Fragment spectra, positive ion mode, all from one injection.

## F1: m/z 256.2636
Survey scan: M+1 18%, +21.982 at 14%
57.070|0.017 "C4H9+"
71.086|0.009 "C5H11+"
74.061|0.009 "C3H8NO+"
83.086|0.008 "C6H11+"
88.076|0.051 "C4H10NO+"
102.092|0.037 "C5H12NO+"
116.107|0.009 "C6H14NO+"
217.100|0.020
256.263|1.000 "C16H34NO+ (precursor)"
Interpretation: [M+H]+ of C16H33NO; probably Palmitamide, CCCCCCCCCCCCCCCC(N)=O or a near isomer. Estimated probability 0.85. It comes off at 310 s.
Ranked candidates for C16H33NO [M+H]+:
0.85 Palmitamide, CCCCCCCCCCCCCCCC(N)=O
0.15 other

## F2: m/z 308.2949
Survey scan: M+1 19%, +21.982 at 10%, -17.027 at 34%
69.071|0.250 "C5H9+"
81.070|0.334 "C6H9+"
83.086|0.251 "C6H11+"
95.086|0.367 "C7H11+"
97.102|0.208 "C7H13+"
109.101|0.295 "C8H13+"
214.979|0.186
273.258|0.382
291.269|0.580 "C20H35O+ loss of NH3"
308.295|1.000 "C20H38NO+ (precursor)"
Interpretation: Tentatively the lipid FA 20:2 amide (C20H37NO, [M+H]+). Estimated probability 0.58. It comes off at 310 s.

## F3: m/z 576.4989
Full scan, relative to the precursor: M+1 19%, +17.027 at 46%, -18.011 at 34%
57.070|0.394 "C4H9+"
67.055|0.376 "C5H7+"
81.070|0.703 "C6H9+"
83.086|0.321 "C6H11+"
95.086|0.756 "C7H11+"
109.101|0.444 "C8H13+"
214.952|1.000
245.225|0.320
263.237|0.419
576.504|0.462 "C36H66NO4+ (precursor)"
Interpretation: C36H66NO4+; most likely C36H62O4 as [M+NH4]+. No structure assigned. Estimated probability 0.77. It comes off at 310 s.

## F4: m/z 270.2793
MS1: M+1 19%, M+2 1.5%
57.071|0.017 "C4H9+"
71.086|0.010 "C5H11+"
74.061|0.010 "C3H8NO+"
88.076|0.046 "C4H10NO+"
102.092|0.027 "C5H12NO+"
116.107|0.009 "C6H14NO+"
270.279|1.000 "C17H36NO+ (precursor)"
Interpretation: Tentatively Heptadecanamide, CCCCCCCCCCCCCCCCC(N)=O or a related isomer (C17H35NO, [M+H]+). Estimated probability 0.59. It comes off at 312 s.
Ranked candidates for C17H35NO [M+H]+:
0.59 Heptadecanamide, CCCCCCCCCCCCCCCCC(N)=O
0.41 other

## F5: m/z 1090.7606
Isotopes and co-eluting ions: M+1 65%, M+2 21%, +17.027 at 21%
100.113|0.616 "C6H14N+"
114.092|0.532 "C6H12NO+"
142.086|0.950 "C7H12NO2+"
156.102|0.578 "C8H14NO2+"
199.144|0.691
224.164|1.000 "C11H20N4O+•"
298.213|0.438 "C15H28N3O3+"
323.233|0.305
341.218|0.300
425.312|0.557
Interpretation: C55H100N11O11+; most likely C55H99N11O11 as [M+H]+. No structure assigned. Estimated probability 0.78. It comes off at 312 s.
Ranked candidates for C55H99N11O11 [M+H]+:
0.17 CCC1NC(=O)CN(C)C(=O)C(C(C)C)N(C)C(=O)C(CC(C)C)N(C)C(=O)C(CC(C)C)N(C)C(=O)C(C)NC(=O)C(C)NC(=O)C(CC(C)C)N(C)C(=O)C(C(C)C)NC(=O)C(CC(C)C)N(C)C(=O)CN(C)C1=O
0.83 other

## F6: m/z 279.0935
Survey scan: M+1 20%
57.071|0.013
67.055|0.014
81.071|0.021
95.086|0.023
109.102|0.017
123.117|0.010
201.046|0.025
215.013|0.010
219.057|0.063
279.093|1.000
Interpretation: Ion formula C18H16OP+; adduct and structure open. It comes off at 313 s.

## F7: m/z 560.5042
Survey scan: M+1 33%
67.055|0.438 "C5H7+"
81.070|0.531 "C6H9+"
83.086|0.389 "C6H11+"
95.086|0.781 "C7H11+"
109.102|0.646 "C8H13+"
123.117|0.391 "C9H15+"
214.846|1.000
245.227|0.672 "C18H29+"
263.237|0.756 "C18H31O+"
501.295|0.395
Interpretation: Ion formula C36H66NO3+; adduct and structure open. Estimated probability 0.94. It comes off at 313 s.

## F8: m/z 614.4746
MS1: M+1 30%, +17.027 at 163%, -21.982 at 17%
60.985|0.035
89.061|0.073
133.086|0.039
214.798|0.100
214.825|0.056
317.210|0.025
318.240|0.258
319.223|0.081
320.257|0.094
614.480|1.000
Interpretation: Low-mass fragments fit 133.086 C6H13O3+, 89.061 C4H9O2+. Possible markers: 133.086 (polyethylene glycol unit), 89.061 (polyethylene glycol unit). Formula: undetermined. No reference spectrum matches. It comes off at 314 s.

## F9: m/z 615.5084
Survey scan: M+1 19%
60.988|0.007
89.060|0.028
133.086|0.017
214.823|0.042
318.241|0.055 "C18H33NNaO2+"
319.245|0.007
320.258|0.012 "C18H35NNaO2+"
334.236|0.167 "C18H33NNaO3+"
336.253|0.007 "C18H35NNaO3+"
615.508|1.000 "C36H68N2NaO4+ (precursor)"
Interpretation: Tentative composition C36H68N2NaO4+. Estimated probability 0.65. It comes off at 315 s.
Ranked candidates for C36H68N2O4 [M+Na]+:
0.16 CCCCCCCCC=CCCCCCCCC(=O)NOONC(=O)CCCCCCCC=CCCCCCCCC (in silico)
0.84 other

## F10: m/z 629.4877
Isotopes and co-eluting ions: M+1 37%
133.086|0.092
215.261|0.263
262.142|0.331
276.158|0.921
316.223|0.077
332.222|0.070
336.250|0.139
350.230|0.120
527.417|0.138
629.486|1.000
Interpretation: Low-mass fragments fit 133.086 C6H13O3+. Formula: undetermined. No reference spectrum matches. It comes off at 315 s.

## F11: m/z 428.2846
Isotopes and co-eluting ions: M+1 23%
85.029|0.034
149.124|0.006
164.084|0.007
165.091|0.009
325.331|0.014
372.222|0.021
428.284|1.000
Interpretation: Mass differences fit C4H8 to 372.222. Low-mass fragments fit 85.029 C4H5O2+. Formula: undetermined. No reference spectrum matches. It comes off at 317 s.

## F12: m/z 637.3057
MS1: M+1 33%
57.071|0.186 "C4H9+"
89.060|0.250
214.779|0.271
214.805|0.162
337.023|0.425
393.086|0.302
469.118|0.188 "C21H27O8P2+"
525.180|0.546 "C25H35O8P2+"
581.243|1.000 "C29H43O8P2+ loss of C4H8"
637.303|0.257 "C33H51O8P2+ (precursor)"
Interpretation: Tentatively CC(C)(C)c1ccc(OP2(=O)OCC3(CO2)COP(=O)(Oc2ccc(C(C)(C)C)cc2C(C)(C)C)OC3)c(C(C)(C)C)c1 (C33H50O8P2, [M+H]+). Estimated probability 0.62. It comes off at 317 s.
Ranked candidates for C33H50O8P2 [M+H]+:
0.62 CC(C)(C)c1ccc(OP2(=O)OCC3(CO2)COP(=O)(Oc2ccc(C(C)(C)C)cc2C(C)(C)C)OC3)c(C(C)(C)C)c1
0.38 other

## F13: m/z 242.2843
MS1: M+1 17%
142.159|0.030 "C9H20N+"
184.206|0.010 "C12H26N+ loss of C4H10"
186.222|0.023 "C12H28N+ loss of C4H8"
242.284|1.000 "C16H36N+ (precursor)"
Interpretation: [M]+ of C16H36N; probably Tetrabutylammonium, CCCC[N+](CCCC)(CCCC)CCCC or a near isomer. Estimated probability 0.88. It comes off at 318 s.
Ranked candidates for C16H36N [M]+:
0.48 Tetrabutylammonium, CCCC[N+](CCCC)(CCCC)CCCC
0.52 other

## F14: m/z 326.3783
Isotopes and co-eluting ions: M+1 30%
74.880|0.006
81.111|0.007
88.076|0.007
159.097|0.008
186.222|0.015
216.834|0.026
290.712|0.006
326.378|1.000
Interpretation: Tentative composition C22H48N+. It comes off at 318 s.

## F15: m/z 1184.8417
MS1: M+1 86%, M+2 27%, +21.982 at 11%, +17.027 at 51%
100.112|0.702 "C6H14N+"
156.102|0.604 "C8H14NO2+"
199.144|0.833 "C10H19N2O2+"
224.165|1.000 "C13H22NO2+"
251.176|0.556 "C14H23N2O2+"
298.212|0.696
322.213|0.698 "C17H28N3O3+"
323.234|0.511 "C18H31N2O3+"
425.313|0.704
675.476|0.453
Interpretation: Tentatively CC=CCC(C)C=C1C(=O)NC(CC)C(=O)N(C)CC(=O)N(C)C(CC(C)C)C(=O)NC(C(C)C)C(=O)N(C)C(CC(C)C)C(=O)NC(C)C(=O)NC(C)C(=O)N(C)C(CC(C)C)C(=O)N(C)C(CC(C)C)C(=O)N(C)C(C(C)C)C(=O)N1C or a related isomer (C62H109N11O11, [M+H]+). Estimated probability 0.52. It comes off at 320 s.
Ranked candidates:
0.21 CC=CCC(C)C=C1C(=O)NC(CC)C(=O)N(C)CC(=O)N(C)C(CC(C)C)C(=O)NC(C(C)C)C(=O)N(C)C(CC(C)C)C(=O)NC(C)C(=O)NC(C)C(=O)N(C)C(CC(C)C)C(=O)N(C)C(CC(C)C)C(=O)N(C)C(C(C)C)C(=O)N1C as [M+H]+
0.05 CC=CCC(C)C1CC(C)C2C(=O)N(C)C1C(=O)NC(CC)C(=O)N(C)CC(=O)N(C)C(CC(C)C)C(=O)NC(C(C)C)C(=O)N(C)C(CC(C)C)C(=O)NC(C)C(=O)NC(C)C(=O)N(C)C(CC(C)C)C(=O)N(C)C(CC(C)C)C(=O)N2C as [M+H]+
0.03 Isocyclosporin A, CC=CCC(C)C1OC(=O)C(C(C)C)N(C)C(=O)C(CC(C)C)N(C)C(=O)C(CC(C)C)N(C)C(=O)C(C)NC(=O)C(C)NC(=O)C(CC(C)C)N(C)C(=O)C(C(C)C)NC(=O)C(CC(C)C)N(C)C(=O)CN(C)C(=O)C(CC)NC(=O)C1NC as [M+H-H2O]+
0.71 other

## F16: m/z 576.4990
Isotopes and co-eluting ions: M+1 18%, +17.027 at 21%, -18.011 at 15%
67.055|0.519 "C5H7+"
81.070|0.820 "C6H9+"
83.086|0.487 "C6H11+"
95.086|1.000 "C7H11+"
109.102|0.677 "C8H13+"
123.117|0.448 "C9H15+"
217.067|0.486
263.238|0.661 "C18H31O+"
279.232|0.473 "C18H31O2+"
576.504|0.473 "C36H66NO4+ (precursor)"
Interpretation: Tentative composition C36H66NO4+. Estimated probability 0.56. It comes off at 321 s.

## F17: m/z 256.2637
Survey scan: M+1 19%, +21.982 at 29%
57.071|0.022 "C4H9+"
60.987|0.009
74.061|0.010 "C3H8NO+"
88.076|0.044 "C4H10NO+"
95.086|0.008 "C7H11+"
97.102|0.011 "C7H13+"
102.091|0.035 "C5H12NO+"
214.795|0.035
214.822|0.024
256.263|1.000 "C16H34NO+ (precursor)"
Interpretation: Tentatively Palmitamide, CCCCCCCCCCCCCCCC(N)=O or a related isomer (C16H33NO, [M+H]+). Estimated probability 0.56. It comes off at 321 s.
Ranked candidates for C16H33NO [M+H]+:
0.56 Palmitamide, CCCCCCCCCCCCCCCC(N)=O
0.44 other

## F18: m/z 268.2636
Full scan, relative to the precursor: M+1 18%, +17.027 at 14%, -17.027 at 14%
57.070|0.015 "C4H9+"
58.066|0.009 "C3H8N+"
69.070|0.008 "C5H9+"
71.086|0.009 "C5H11+"
95.086|0.012 "C7H11+"
109.102|0.012 "C8H13+"
211.206|0.013 "C14H27O+ loss of C3H7N"
212.120|0.036
250.179|0.009
268.264|1.000 "C17H34NO+ (precursor)"
Interpretation: Ion formula C17H34NO+; adduct and structure open. Estimated probability 1.00. It comes off at 323 s.

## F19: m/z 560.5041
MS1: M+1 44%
81.070|0.571 "C6H9+"
83.086|0.354 "C6H11+"
95.086|0.765 "C7H11+"
97.101|0.340 "C7H13+"
104.107|0.980 "C5H14NO+"
109.101|0.488 "C8H13+"
245.227|0.759 "C18H29+"
263.237|0.865 "C18H31O+"
280.263|0.375
501.296|1.000
Interpretation: Ion formula C36H66NO3+; adduct and structure open. Estimated probability 0.94. It comes off at 324 s.

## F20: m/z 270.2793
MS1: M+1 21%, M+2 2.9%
57.070|0.016 "C4H9+"
60.983|0.007
69.070|0.006 "C5H9+"
71.086|0.010 "C5H11+"
74.061|0.012 "C3H8NO+"
83.086|0.006 "C6H11+"
88.076|0.051 "C4H10NO+"
102.092|0.023 "C5H12NO+"
116.107|0.008 "C6H14NO+"
270.279|1.000 "C17H36NO+ (precursor)"
Interpretation: Tentatively Heptadecanamide, CCCCCCCCCCCCCCCCC(N)=O or a related isomer (C17H35NO, [M+H]+). Likely class: Fatty Acyls. Estimated probability 0.59. It comes off at 324 s.
Ranked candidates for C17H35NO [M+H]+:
0.59 Heptadecanamide, CCCCCCCCCCCCCCCCC(N)=O
0.41 other

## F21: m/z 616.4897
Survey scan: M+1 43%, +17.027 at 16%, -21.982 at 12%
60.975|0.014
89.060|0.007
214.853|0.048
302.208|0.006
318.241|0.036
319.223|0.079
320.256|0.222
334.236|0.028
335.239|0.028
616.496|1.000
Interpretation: Ranked ion formulas (unconfirmed): C33H66N3O7+ 0.12. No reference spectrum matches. It comes off at 326 s.

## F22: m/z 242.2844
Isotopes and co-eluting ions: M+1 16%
142.159|0.030 "C9H20N+"
184.206|0.009 "C12H26N+ loss of C4H10"
186.222|0.021 "C12H28N+ loss of C4H8"
242.284|1.000 "C16H36N+ (precursor)"
Interpretation: [M]+ of C16H36N; probably Tetrabutylammonium, CCCC[N+](CCCC)(CCCC)CCCC or a near isomer. Estimated probability 0.88. It comes off at 329 s.
Ranked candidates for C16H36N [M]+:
0.48 Tetrabutylammonium, CCCC[N+](CCCC)(CCCC)CCCC
0.52 other

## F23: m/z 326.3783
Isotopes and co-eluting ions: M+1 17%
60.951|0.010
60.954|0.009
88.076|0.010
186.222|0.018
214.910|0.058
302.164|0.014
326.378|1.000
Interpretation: Tentative composition C22H48N+. It comes off at 329 s.

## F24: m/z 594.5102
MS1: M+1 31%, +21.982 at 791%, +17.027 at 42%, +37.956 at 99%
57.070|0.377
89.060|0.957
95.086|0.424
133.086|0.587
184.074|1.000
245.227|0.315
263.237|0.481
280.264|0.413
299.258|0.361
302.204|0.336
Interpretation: Low-mass fragments fit 95.086 C7H11+, 89.060 C4H9O2+, 57.070 C4H9+. Possible markers: 89.060 (polyethylene glycol unit). Formula: undetermined. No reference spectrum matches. It comes off at 329 s.

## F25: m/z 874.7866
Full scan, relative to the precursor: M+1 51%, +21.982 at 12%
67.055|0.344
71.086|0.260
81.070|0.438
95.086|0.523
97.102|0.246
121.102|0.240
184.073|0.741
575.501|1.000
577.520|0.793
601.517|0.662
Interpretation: Low-mass fragments fit 121.102 C9H13+, 97.102 C7H13+, 95.086 C7H11+, 81.070 C6H9+, 71.086 C5H11+, 67.055 C5H7+. Formula: undetermined. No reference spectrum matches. It comes off at 331 s.

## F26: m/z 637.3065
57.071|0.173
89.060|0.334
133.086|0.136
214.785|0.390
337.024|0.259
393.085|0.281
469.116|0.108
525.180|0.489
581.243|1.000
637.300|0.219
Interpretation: Low-mass fragments fit 89.060 C4H9O2+, 57.071 C4H9+. Possible markers: 89.060 (polyethylene glycol unit). Formula: undetermined. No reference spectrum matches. The spectrum may be mixed. It comes off at 331 s.

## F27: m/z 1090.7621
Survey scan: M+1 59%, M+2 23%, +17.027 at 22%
100.112|0.509 "C6H14N+"
114.092|0.420 "C6H12NO+"
142.086|0.792 "C7H12NO2+"
156.102|0.520 "C8H14NO2+"
171.149|0.316 "C9H19N2O+"
199.144|0.673 "C10H19N2O2+"
224.164|1.000 "C13H22NO2+"
298.213|0.364 "C15H28N3O3+"
397.281|0.313
425.312|0.484
Interpretation: C55H100N11O11+; most likely C55H99N11O11 as [M+H]+. No structure assigned. Estimated probability 0.78. It comes off at 335 s.
Ranked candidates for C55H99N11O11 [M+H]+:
0.17 CCC1NC(=O)CN(C)C(=O)C(C(C)C)N(C)C(=O)C(CC(C)C)N(C)C(=O)C(CC(C)C)N(C)C(=O)C(C)NC(=O)C(C)NC(=O)C(CC(C)C)N(C)C(=O)C(C(C)C)NC(=O)C(CC(C)C)N(C)C(=O)CN(C)C1=O
0.83 other

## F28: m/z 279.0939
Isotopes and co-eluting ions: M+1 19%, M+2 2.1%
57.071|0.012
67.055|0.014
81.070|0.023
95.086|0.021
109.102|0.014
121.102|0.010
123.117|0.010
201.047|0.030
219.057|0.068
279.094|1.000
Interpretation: Ion formula C18H16OP+; adduct and structure open. It comes off at 335 s.

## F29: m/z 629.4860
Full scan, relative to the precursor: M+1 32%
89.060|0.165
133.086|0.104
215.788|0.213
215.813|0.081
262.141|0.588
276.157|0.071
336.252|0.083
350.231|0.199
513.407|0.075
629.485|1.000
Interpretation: Low-mass fragments fit 133.086 C6H13O3+, 89.060 C4H9O2+. Possible markers: 133.086 (polyethylene glycol unit), 89.060 (polyethylene glycol unit). Formula: undetermined. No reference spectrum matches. It comes off at 339 s.

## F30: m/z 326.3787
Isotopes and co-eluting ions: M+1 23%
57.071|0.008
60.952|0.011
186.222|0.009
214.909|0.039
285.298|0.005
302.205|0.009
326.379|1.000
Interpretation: Tentative composition C22H48N+. It comes off at 340 s.

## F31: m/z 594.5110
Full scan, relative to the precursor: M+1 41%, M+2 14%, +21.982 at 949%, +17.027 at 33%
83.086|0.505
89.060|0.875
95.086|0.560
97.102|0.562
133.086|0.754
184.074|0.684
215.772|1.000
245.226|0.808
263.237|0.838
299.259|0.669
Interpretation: Low-mass fragments fit 133.086 C6H13O3+, 97.102 C7H13+, 95.086 C7H11+, 89.060 C4H9O2+, 83.086 C6H11+. Possible markers: 133.086 (polyethylene glycol unit), 89.060 (polyethylene glycol unit). Formula: undetermined. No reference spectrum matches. It comes off at 341 s.

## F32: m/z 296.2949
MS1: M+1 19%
57.071|0.087 "C4H9+"
69.071|0.066 "C5H9+"
81.070|0.061 "C6H9+"
83.086|0.080 "C6H11+"
95.086|0.076 "C7H11+"
97.102|0.062 "C7H13+"
135.117|0.057 "C10H15+"
214.842|0.073
279.232|0.080
296.295|1.000 "C19H38NO+ (precursor)"
Interpretation: Tentatively the lipid FA 19:1 amide (C19H37NO, [M+H]+). Estimated probability 0.56. It comes off at 342 s.

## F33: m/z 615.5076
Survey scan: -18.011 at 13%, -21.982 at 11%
60.983|0.011
85.102|0.009 "C6H13+"
89.060|0.040
95.086|0.008 "C7H11+"
133.086|0.015
318.240|0.049
320.258|0.010 "C18H35NNaO2+"
334.236|0.170 "C18H33NNaO3+"
336.252|0.011 "C18H35NNaO3+"
615.508|1.000 "C36H68N2NaO4+ (precursor)"
Interpretation: Tentative composition C36H68N2NaO4+. Estimated probability 0.65. It comes off at 342 s.
Ranked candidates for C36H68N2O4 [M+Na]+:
0.16 CCCCCCCCC=CCCCCCCCC(=O)NOONC(=O)CCCCCCCC=CCCCCCCCC (in silico)
0.84 other

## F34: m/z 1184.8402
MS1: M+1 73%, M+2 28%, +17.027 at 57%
100.112|0.696 "C6H14N+"
156.102|0.638 "C8H14NO2+"
199.144|0.823 "C10H19N2O2+"
210.149|0.495 "C12H20NO2+"
224.165|1.000 "C13H22NO2+"
251.174|0.526 "C10H19N8+"
298.213|0.682 "C15H28N3O3+"
322.212|0.734 "C13H24N9O+"
425.313|0.742
675.479|0.461
Interpretation: Tentatively CC=CCC(C)C=C1C(=O)NC(CC)C(=O)N(C)CC(=O)N(C)C(CC(C)C)C(=O)NC(C(C)C)C(=O)N(C)C(CC(C)C)C(=O)NC(C)C(=O)NC(C)C(=O)N(C)C(CC(C)C)C(=O)N(C)C(CC(C)C)C(=O)N(C)C(C(C)C)C(=O)N1C or a related isomer (C62H109N11O11, [M+H]+). Estimated probability 0.52. It comes off at 343 s.
Ranked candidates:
0.21 CC=CCC(C)C=C1C(=O)NC(CC)C(=O)N(C)CC(=O)N(C)C(CC(C)C)C(=O)NC(C(C)C)C(=O)N(C)C(CC(C)C)C(=O)NC(C)C(=O)NC(C)C(=O)N(C)C(CC(C)C)C(=O)N(C)C(CC(C)C)C(=O)N(C)C(C(C)C)C(=O)N1C as [M+H]+
0.05 CC=CCC(C)C1CC(C)C2C(=O)N(C)C1C(=O)NC(CC)C(=O)N(C)CC(=O)N(C)C(CC(C)C)C(=O)NC(C(C)C)C(=O)N(C)C(CC(C)C)C(=O)NC(C)C(=O)NC(C)C(=O)N(C)C(CC(C)C)C(=O)N(C)C(CC(C)C)C(=O)N2C as [M+H]+
0.03 Isocyclosporin A, CC=CCC(C)C1OC(=O)C(C(C)C)N(C)C(=O)C(CC(C)C)N(C)C(=O)C(CC(C)C)N(C)C(=O)C(C)NC(=O)C(C)NC(=O)C(CC(C)C)N(C)C(=O)C(C(C)C)NC(=O)C(CC(C)C)N(C)C(=O)CN(C)C(=O)C(CC)NC(=O)C1NC as [M+H-H2O]+
0.71 other

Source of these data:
Sample origin: Mus musculus
Acquired on: Thermo Q Exactive HF-X Orbitrap
Study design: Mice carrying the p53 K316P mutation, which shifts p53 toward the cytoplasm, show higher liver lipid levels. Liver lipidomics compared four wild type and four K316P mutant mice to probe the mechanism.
Material: liver
Extract: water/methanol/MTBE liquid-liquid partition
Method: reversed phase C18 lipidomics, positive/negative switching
Strain: C57BL/6J
Genotype: wild type
Study: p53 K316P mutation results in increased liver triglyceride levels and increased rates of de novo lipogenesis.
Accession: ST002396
